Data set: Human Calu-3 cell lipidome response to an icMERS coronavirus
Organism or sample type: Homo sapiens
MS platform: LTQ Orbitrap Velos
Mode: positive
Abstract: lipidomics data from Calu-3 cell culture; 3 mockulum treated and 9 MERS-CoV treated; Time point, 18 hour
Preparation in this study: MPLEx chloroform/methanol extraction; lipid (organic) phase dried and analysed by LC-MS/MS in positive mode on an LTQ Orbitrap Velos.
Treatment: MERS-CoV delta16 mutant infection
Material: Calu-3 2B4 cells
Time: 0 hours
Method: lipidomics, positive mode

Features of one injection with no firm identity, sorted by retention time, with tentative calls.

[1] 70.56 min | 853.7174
Major (> 50 %) | 571.614 597.615 [C39H81O3+]
Moderate (15–50 %) | 599.652 625.635
Minor (≤ 15 %) | 549.619 552.646 572.567 575.664 577.674 603.645
What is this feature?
Tentative composition C53H98NaO6+.

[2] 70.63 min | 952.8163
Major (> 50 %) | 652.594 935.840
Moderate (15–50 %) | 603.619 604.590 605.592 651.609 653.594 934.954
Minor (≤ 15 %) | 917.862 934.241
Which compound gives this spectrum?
Tentative composition C61H108NO6+. The selected precursor is its M+2 isotope peak.

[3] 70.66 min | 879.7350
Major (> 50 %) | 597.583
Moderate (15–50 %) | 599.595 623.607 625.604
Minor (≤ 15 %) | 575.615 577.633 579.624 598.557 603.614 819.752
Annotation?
The ion is C55H100NaO6+. A better scan would help confirm this.

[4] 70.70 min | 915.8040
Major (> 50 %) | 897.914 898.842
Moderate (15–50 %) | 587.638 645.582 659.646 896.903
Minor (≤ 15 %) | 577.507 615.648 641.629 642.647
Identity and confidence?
Tentative composition C57H107N2O6+. Another ion of the same compound would help confirm this.

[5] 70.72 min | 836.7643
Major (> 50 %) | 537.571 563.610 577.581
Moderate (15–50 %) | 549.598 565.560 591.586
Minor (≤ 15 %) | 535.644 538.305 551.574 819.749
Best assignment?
Tentative composition C52H102NO6+. A better scan would help confirm this.

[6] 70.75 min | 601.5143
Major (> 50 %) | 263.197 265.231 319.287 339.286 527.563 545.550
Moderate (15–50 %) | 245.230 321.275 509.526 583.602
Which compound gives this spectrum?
Tentative composition C39H69O4+.

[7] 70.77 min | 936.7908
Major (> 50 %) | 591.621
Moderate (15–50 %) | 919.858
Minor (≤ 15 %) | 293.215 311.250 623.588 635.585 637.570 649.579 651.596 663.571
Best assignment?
Tentative composition C60H106NO6+. A better scan would help confirm this.

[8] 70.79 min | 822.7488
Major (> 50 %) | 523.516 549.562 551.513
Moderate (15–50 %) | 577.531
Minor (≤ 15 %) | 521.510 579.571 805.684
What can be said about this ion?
Tentative composition C51H100NO6+. A better scan would help confirm this.
